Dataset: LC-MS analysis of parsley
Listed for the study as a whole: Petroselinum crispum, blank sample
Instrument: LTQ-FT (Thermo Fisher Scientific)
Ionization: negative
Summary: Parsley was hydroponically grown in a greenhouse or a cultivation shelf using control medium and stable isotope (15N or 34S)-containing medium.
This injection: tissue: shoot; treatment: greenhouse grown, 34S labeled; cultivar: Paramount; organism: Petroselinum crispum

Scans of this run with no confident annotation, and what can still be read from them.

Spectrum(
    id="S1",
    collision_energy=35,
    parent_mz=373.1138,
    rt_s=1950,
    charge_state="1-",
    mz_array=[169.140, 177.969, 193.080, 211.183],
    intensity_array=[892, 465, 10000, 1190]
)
Tentative composition C16H21O10-. A better scan would help confirm this. Some main peaks are unassigned, so the spectrum may be mixed.

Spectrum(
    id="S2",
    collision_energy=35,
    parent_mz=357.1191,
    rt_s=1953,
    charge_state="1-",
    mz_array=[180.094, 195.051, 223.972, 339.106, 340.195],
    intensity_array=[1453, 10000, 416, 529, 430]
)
Tentative formulas, best first: C16H21O9- (score 0.91, explains 37%). The first would be C16H22O9 as [M-H]-. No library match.

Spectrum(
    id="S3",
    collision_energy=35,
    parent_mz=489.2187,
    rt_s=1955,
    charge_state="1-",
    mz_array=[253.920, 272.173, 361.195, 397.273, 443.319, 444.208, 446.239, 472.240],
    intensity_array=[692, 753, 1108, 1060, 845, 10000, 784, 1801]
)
Tentative formulas, best first: C32H29N2O3- (score 0.23, explains 32%). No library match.

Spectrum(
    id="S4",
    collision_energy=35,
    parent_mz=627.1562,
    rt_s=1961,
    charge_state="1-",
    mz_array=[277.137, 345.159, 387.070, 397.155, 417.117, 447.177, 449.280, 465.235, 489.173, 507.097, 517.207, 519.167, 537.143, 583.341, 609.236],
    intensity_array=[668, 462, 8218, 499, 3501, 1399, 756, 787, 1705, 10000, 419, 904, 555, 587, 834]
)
Tentative composition C27H31O17-. A better scan would help confirm this.

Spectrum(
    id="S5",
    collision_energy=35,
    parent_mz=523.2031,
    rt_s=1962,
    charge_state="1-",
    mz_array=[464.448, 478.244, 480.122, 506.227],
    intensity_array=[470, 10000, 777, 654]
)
Tentative composition C22H35O14-. A better scan would help confirm this. Some main peaks are unassigned, so the spectrum may be mixed.

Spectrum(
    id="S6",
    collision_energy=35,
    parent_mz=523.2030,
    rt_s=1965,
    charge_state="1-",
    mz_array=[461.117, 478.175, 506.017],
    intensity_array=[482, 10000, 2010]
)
Tentative composition C22H35O14-. A better scan would help confirm this. Some main peaks are unassigned, so the spectrum may be mixed.

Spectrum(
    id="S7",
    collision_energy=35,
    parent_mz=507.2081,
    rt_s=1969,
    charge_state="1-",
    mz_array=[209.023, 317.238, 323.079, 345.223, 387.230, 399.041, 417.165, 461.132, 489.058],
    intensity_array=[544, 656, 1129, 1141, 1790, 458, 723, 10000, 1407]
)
Composition C22H35O13-; not identified further. A better scan would help confirm this. Some main peaks are unassigned, so the spectrum may be mixed.

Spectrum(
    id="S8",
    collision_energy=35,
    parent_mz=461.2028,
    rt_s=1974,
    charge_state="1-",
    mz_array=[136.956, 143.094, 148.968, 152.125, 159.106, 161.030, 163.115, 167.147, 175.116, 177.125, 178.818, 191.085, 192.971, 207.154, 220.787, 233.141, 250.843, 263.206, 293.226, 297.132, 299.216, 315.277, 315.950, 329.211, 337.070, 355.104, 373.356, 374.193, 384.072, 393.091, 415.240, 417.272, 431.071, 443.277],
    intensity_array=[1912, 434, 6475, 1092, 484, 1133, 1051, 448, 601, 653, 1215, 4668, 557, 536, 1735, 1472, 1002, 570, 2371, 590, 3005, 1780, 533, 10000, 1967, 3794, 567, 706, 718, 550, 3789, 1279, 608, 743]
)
Tentative composition C21H33O11-. Another ion of the same compound would help confirm this. Some main peaks are unassigned, so the spectrum may be mixed.

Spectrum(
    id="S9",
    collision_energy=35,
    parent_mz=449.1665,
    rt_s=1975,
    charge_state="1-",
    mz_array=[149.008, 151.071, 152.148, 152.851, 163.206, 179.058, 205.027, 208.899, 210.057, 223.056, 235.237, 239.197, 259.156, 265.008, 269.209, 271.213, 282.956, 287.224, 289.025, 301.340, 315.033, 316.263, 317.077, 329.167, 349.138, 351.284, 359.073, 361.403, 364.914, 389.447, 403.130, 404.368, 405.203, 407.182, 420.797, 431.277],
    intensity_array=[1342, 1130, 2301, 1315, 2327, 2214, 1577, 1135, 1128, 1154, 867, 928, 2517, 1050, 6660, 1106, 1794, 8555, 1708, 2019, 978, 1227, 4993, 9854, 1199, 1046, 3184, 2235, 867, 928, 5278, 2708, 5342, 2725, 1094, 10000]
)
Tentative composition C19H29O12-. A better scan would help confirm this. Some main peaks are unassigned, so the spectrum may be mixed.

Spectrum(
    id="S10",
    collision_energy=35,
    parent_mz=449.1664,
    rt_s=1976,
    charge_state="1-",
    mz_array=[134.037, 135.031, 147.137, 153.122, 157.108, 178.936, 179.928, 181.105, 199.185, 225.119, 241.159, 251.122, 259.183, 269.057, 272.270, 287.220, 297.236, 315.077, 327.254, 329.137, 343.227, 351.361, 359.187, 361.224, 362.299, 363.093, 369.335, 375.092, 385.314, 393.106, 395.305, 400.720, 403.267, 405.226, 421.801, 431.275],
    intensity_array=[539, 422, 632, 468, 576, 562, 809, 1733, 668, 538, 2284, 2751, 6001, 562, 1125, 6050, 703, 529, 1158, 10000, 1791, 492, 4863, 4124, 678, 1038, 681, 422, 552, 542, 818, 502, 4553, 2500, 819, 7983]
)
Tentative composition C19H29O12-. A better scan would help confirm this. Some main peaks are unassigned, so the spectrum may be mixed.

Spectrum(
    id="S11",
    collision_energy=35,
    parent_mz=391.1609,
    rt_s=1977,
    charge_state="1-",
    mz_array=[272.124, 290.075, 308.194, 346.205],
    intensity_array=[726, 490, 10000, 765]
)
Composition C17H27O10-; not identified further. A better scan would help confirm this. Some main peaks are unassigned, so the spectrum may be mixed.

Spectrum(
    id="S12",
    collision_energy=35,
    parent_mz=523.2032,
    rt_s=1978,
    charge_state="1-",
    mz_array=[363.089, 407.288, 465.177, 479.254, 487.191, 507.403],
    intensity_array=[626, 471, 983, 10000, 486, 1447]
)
Tentative composition C22H35O14-. A better scan would help confirm this. Some main peaks are unassigned, so the spectrum may be mixed.

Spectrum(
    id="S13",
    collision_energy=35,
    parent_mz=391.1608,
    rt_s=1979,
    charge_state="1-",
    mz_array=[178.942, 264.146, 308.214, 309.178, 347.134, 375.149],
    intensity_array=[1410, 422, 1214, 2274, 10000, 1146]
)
C17H27O10-; most likely C16H26O8 as [M+HCOO]-. No structure assigned. A better scan would help confirm this. (p = 0.74).
Assigned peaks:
347.134: C15H23O9- loss of C2H4O

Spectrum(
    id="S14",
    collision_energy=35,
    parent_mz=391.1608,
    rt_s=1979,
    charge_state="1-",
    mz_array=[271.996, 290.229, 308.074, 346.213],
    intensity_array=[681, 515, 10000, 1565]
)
C17H27O10-; most likely C16H26O8 as [M+HCOO]-. No structure assigned. A better scan would help confirm this. (p = 0.74).
Assigned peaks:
308.074: C11H16O10-•

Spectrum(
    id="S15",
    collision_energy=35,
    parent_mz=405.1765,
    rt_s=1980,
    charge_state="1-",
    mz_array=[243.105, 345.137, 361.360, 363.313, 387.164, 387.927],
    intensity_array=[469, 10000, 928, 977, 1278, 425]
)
Tentative composition C18H29O10-. A better scan would help confirm this. Some main peaks are unassigned, so the spectrum may be mixed.

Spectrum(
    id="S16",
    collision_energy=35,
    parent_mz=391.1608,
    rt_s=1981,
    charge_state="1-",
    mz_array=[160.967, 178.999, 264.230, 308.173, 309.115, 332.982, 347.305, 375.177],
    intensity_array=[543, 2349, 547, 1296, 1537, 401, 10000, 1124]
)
Composition C17H27O10-; not identified further. A better scan would help confirm this. Some main peaks are unassigned, so the spectrum may be mixed.
